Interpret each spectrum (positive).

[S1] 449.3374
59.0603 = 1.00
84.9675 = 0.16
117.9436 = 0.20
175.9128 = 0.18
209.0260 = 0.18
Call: Small ions: 59.0603 C2H7N2+. Formula candidates: C26H45N2O4+, score 0.52. If right, neutral C26H44N2O4, [M+H]+. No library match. Retention time: 15.8 min. CE 30.

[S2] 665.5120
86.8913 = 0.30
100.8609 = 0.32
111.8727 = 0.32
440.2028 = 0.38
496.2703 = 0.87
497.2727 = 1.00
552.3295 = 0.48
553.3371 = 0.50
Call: Tentative composition C41H70NaO5+. Another ion of the same compound would help confirm this. Much of the strong signal is not assigned to this ion. The spectrum may be mixed. Retention time: 15.8 min. CE 30.

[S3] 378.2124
97.0645 = 0.94 (C6H9O+)
99.0441 = 1.00 (C5H7O2+)
114.9194 = 0.69
185.1932 = 0.59
299.9130 = 0.57
Call: Likely formula C17H28O8 ([M+NH4]+, ion C17H32NO8+). A better scan would help confirm this. (p = 0.86). Retention time: 15.8 min. CE 30.
Structure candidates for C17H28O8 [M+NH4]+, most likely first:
  0.34 C(OCC(COCC1CO1)(COCC1CO1)COCC1CO1)C1CO1
  0.05 CCC(=O)OCC(COC(=O)CC)(COC(=O)CC)COC(=O)CC
  0.61 something else

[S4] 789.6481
184.0732 = 1.00 (C5H15NO4P+)
185.0762 = 0.06
Call: Tentative composition C44H90N2O7P+. (p = 0.78) The spectrum may be mixed. Retention time: 15.8 min. CE 30.

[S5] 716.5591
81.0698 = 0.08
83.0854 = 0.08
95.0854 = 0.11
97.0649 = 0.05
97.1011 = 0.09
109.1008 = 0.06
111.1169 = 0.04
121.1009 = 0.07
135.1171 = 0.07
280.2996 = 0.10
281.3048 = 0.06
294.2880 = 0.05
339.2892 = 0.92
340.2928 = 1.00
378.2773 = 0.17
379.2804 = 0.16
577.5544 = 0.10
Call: Ion formula C40H79NO7P+; adduct and structure open. Retention time: 15.8 min. CE 30.

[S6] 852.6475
184.0733 = 1.00 (C5H15NO4P+)
Call: Tentative composition C49H91NO8P+. (p = 0.84). Retention time: 15.8 min. CE 30.

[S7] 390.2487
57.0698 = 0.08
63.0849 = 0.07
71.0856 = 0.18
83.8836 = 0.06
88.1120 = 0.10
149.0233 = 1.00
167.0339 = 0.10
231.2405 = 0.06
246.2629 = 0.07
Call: Small ions: 88.1120 C5H14N+, 71.0856 C5H11+, 57.0698 C4H9+. Formula: undetermined. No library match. Retention time: 15.8 min. CE 30.

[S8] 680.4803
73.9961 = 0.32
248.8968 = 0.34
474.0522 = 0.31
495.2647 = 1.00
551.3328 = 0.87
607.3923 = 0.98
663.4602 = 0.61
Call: Tentative composition C42H67NO4P+. A better scan would help confirm this. Retention time: 15.8 min. CE 30.

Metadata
Source: Caenorhabditis elegans
MS platform: Thermo Orbitrap ID-X Tribrid
Method: positive mode lipidomics, C18
Time: day 1 adult
Medium: NGM plates with OP50, 51 mM NaCl
Material: whole worms (day 1 adults)
Genotype: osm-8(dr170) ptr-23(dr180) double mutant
Sample: sample source: C.Elegans tissue
Study: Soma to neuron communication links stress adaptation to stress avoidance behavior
